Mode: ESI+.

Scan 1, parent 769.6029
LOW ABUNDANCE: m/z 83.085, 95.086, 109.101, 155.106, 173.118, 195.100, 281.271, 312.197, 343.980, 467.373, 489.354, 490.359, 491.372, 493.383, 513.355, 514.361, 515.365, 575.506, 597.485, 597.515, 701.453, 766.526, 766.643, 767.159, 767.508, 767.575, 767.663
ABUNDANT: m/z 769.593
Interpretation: Fragments with one fitting formula: 109.101 C8H13+, 95.086 C7H11+, 83.085 C6H11+. It comes off at 718 s.

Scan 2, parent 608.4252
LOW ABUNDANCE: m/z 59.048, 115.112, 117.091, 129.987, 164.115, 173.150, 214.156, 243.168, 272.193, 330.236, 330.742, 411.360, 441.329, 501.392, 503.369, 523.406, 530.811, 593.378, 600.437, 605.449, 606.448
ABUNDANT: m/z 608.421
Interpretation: Fragments with one fitting formula: 117.091 C6H13O2+, 59.048 C3H7O+. It comes off at 723 s.

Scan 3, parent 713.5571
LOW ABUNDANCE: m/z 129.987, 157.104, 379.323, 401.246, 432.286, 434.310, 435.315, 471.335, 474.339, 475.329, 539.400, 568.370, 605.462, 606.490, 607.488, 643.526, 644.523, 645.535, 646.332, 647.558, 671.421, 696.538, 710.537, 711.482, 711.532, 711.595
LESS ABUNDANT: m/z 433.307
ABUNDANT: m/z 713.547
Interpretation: Best ion formula, uncertain: C46H74NaO4+. Likely class: Steroids and steroid derivatives. Estimated probability 0.63. It comes off at 738 s.
Chance of each structure for C46H74O4 [M+Na]+: CCCCCC=CCC=CCCCCCCCC(=O)OC1CCC2(C)C3CCC4(C)C(C(C)C=CC(C)C(C)C)CCC4C34C=CC2(C1)OO4: 0.30; Erinarol B, CCCCCC=CCC=CCCCCCCCC(=O)OC1C2=C3CCC(C(C)C=CC(C)C(C)C)C3(C)CCC2C2(C)CCC(O)CC23OC13: 0.06; CCCCCC=CCC=CCCCCCCCC(=O)OC1CCC2(C)C3CCC4(C)C(CCC4C(C)C=CC(C)C(C)C)C3=CC(=O)C2(O)C1 (in silico): 0.03; not listed: 0.61

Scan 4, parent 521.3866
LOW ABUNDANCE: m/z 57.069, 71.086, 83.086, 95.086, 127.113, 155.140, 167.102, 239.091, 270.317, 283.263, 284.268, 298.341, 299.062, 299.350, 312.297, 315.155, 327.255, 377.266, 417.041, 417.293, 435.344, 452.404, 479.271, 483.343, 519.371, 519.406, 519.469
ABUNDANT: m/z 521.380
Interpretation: Fragments with one fitting formula: 95.086 C7H11+, 83.086 C6H11+, 71.086 C5H11+, 57.069 C4H9+. It comes off at 711 s.

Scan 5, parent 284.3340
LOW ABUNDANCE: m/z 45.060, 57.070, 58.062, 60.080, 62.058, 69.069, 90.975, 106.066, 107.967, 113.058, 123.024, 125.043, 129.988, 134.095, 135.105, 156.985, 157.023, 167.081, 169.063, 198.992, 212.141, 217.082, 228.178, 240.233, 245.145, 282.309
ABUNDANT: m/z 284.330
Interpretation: The ion is C19H42N+. It comes off at 738 s.

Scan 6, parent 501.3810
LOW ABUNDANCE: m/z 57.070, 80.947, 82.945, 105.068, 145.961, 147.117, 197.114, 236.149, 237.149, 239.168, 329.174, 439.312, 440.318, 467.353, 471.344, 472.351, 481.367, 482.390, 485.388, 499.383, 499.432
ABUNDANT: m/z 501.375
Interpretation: Fragments with one fitting formula: 147.117 C11H15+, 57.070 C4H9+. It comes off at 724 s.

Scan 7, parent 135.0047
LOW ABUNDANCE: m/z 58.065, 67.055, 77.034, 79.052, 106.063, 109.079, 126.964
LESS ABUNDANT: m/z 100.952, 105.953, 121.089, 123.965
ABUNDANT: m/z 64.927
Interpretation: Not annotated. It comes off at 739 s.

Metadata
Instrument: Xevo G2 Q-Tof
Sample metadata: run type: medium control
Dataset: Stachybotrys at
Tags: spirolactans
